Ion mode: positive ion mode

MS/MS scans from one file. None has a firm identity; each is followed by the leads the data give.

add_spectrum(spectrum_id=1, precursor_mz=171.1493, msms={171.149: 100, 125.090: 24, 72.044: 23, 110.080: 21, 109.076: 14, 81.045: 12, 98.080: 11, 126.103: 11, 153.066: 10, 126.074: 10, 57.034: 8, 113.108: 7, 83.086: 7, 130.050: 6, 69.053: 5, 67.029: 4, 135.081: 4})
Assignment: Fragments with one fitting formula: 83.086 C6H11+, 72.044 C3H6NO+, 57.034 C3H5O+.

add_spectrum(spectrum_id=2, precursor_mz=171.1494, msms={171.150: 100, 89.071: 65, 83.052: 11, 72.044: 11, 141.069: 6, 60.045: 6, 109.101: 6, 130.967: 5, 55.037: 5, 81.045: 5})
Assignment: [M+H]+ of C9H18N2O; best candidate, uncertain: 3-Cyclohexyl-1,1-dimethylurea, CN(C)C(=O)NC1CCCCC1. Estimated probability 0.62.
Annotated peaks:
60.045 C2H6NO+
72.044 C3H6NO+ (C6H13N lost)
81.045 C4H5N2+ (C5H14O lost)
89.071 C3H9N2O+ (C6H10 lost)
109.101 C8H13+ (CH6N2O lost)
171.150 C9H19N2O+ (precursor)
Chance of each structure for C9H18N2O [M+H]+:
62% 3-Cyclohexyl-1,1-dimethylurea, CN(C)C(=O)NC1CCCCC1
38% something else

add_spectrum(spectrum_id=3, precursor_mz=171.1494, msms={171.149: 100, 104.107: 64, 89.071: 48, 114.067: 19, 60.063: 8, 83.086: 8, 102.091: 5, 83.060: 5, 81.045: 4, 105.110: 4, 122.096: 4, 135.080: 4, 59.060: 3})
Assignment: Likely formula C9H18N2O ([M+H]+, ion C9H19N2O+). Estimated probability 0.79.
Annotated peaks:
59.060 C2H7N2+
81.045 C4H5N2+ (C5H14O lost)
83.060 C4H7N2+ (C5H12O lost)
83.086 C6H11+ (C3H8N2O lost)
89.071 C3H9N2O+ (C6H10 lost)
102.091 C5H12NO+ (C4H7N lost)
104.107 C5H14NO+ (C4H5N lost)
122.096 C8H12N+ (CH7NO lost)
171.149 C9H19N2O+ (precursor)
Chance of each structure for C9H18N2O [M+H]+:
26% 3-Cyclohexyl-1,1-dimethylurea, CN(C)C(=O)NC1CCCCC1
6% CCC(=O)NNC1CCCCC1 (in silico)
68% something else

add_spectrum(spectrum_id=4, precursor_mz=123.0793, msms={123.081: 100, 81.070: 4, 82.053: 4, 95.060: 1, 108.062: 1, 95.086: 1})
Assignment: Fragments with one fitting formula: 95.086 C7H11+, 95.060 C5H7N2+, 81.070 C6H9+.

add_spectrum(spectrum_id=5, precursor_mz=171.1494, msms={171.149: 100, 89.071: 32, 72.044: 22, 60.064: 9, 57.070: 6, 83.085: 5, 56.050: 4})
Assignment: [M+H]+ of C9H18N2O, probably 3-Cyclohexyl-1,1-dimethylurea, CN(C)C(=O)NC1CCCCC1. Estimated probability 0.71.
Annotated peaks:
56.050 C3H6N+
57.070 C4H9+
72.044 C3H6NO+ (C6H13N lost)
83.085 C6H11+ (piece *C1CCCCC1)
89.071 C3H9N2O+ (C6H10 lost)
171.149 C9H19N2O+ (precursor)
Chance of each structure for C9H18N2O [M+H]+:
71% 3-Cyclohexyl-1,1-dimethylurea, CN(C)C(=O)NC1CCCCC1
29% something else

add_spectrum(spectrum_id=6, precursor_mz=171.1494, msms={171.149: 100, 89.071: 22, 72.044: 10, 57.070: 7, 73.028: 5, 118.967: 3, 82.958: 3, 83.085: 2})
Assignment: [M+H]+ of C9H18N2O, probably 3-Cyclohexyl-1,1-dimethylurea, CN(C)C(=O)NC1CCCCC1. Estimated probability 0.72.
Annotated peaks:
57.070 C4H9+
72.044 C3H6NO+ (C6H13N lost)
83.085 C6H11+ (piece *C1CCCCC1)
89.071 C3H9N2O+ (C6H10 lost)
171.149 C9H19N2O+ (precursor)
Chance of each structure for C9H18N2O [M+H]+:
72% 3-Cyclohexyl-1,1-dimethylurea, CN(C)C(=O)NC1CCCCC1
28% something else

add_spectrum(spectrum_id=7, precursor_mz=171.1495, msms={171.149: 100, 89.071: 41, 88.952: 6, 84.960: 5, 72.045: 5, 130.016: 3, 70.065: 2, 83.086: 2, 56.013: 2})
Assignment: [M+H]+ of C9H18N2O; best candidate, uncertain: 3-Cyclohexyl-1,1-dimethylurea, CN(C)C(=O)NC1CCCCC1. Estimated probability 0.64.
Annotated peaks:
56.013 C2H2NO+
70.065 C4H8N+
72.045 C3H6NO+ (C6H13N lost)
83.086 C6H11+ (C3H8N2O lost)
89.071 C3H9N2O+ (C6H10 lost)
171.149 C9H19N2O+ (precursor)
Chance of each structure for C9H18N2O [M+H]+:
64% 3-Cyclohexyl-1,1-dimethylurea, CN(C)C(=O)NC1CCCCC1
36% something else

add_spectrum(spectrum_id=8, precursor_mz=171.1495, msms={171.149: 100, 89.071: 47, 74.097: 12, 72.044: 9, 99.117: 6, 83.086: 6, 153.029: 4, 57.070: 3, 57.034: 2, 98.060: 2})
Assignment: [M+H]+ of C9H18N2O; best candidate, uncertain: 3-Cyclohexyl-1,1-dimethylurea, CN(C)C(=O)NC1CCCCC1. Estimated probability 0.63.
Annotated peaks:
57.034 C3H5O+
57.070 C4H9+
72.044 C3H6NO+ (C6H13N lost)
74.097 C4H12N+ (C5H7NO lost)
83.086 C6H11+ (C3H8N2O lost)
89.071 C3H9N2O+ (C6H10 lost)
98.060 C5H8NO+ (C4H11N lost)
99.117 C7H15+ (C2H4N2O lost)
171.149 C9H19N2O+ (precursor)
Chance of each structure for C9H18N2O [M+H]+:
63% 3-Cyclohexyl-1,1-dimethylurea, CN(C)C(=O)NC1CCCCC1
37% something else

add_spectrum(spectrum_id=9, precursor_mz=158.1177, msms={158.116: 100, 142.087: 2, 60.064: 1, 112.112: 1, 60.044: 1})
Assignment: Likely formula C8H15NO2 ([M+H]+, ion C8H16NO2+). Estimated probability 0.89.
Annotated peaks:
60.044 C2H6NO+ (C6H10O lost)
112.112 C7H14N+ (CH2O2 lost)
142.087 C7H12NO2+ (CH4 lost)
158.116 C8H16NO2+ (precursor)

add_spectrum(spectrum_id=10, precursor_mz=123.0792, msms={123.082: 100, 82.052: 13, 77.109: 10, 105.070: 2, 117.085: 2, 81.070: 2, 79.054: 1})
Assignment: Fragments with one fitting formula: 105.070 C8H9+, 81.070 C6H9+, 79.054 C6H7+.

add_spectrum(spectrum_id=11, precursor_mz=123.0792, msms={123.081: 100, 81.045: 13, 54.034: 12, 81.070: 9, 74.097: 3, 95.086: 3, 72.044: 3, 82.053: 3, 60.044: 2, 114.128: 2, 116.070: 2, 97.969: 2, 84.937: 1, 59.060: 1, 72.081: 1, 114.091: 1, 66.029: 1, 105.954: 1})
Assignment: Fragments with one fitting formula: 95.086 C7H11+, 81.070 C6H9+, 81.045 C4H5N2+, 74.097 C4H12N+, 54.034 C3H4N+.

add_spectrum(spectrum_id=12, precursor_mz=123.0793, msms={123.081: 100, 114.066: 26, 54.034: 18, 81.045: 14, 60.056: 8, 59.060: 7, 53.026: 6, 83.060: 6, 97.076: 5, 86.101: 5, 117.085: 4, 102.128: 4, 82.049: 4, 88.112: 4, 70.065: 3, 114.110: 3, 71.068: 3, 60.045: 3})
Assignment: Fragments with one fitting formula: 88.112 C5H14N+, 83.060 C4H7N2+, 81.045 C4H5N2+, 54.034 C3H4N+.

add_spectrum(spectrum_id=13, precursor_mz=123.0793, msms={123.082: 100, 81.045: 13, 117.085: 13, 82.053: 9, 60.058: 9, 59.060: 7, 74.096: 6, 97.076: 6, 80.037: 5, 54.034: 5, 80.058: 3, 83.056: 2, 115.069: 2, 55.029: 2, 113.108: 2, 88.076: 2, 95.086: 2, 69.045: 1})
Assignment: Fragments with one fitting formula: 95.086 C7H11+, 81.045 C4H5N2+, 74.096 C4H12N+, 69.045 C3H5N2+, 55.029 C2H3N2+, 54.034 C3H4N+.

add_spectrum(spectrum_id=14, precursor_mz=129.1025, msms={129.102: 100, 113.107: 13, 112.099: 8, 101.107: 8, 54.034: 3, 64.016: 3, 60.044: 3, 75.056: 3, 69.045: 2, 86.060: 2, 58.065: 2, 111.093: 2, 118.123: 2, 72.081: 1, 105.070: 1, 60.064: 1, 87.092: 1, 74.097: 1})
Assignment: Likely formula C6H12N2O ([M+H]+, ion C6H13N2O+). Estimated probability 0.74.
Annotated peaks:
54.034 C3H4N+ (C3H9NO lost)
58.065 C3H8N+ (C3H5NO lost)
60.044 C2H6NO+ (C4H7N lost)
69.045 C3H5N2+ (C3H8O lost)
72.081 C4H10N+ (C2H3NO lost)
74.097 C4H12N+ (C2HNO lost)
75.056 C2H7N2O+ (C4H6 lost)
86.060 C4H8NO+ (C2H5N lost)
87.092 C4H11N2+ (C2H2O lost)
101.107 C5H13N2+ (CO lost)
111.093 C6H11N2+ (H2O lost)
129.102 C6H13N2O+ (precursor)

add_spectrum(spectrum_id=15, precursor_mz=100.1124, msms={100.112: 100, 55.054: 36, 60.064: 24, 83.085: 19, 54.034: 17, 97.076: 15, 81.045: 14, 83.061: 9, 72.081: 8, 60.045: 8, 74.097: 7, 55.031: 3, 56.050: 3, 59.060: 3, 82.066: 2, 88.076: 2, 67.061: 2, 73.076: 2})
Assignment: Likely formula C6H13N ([M+H]+, ion C6H14N+).
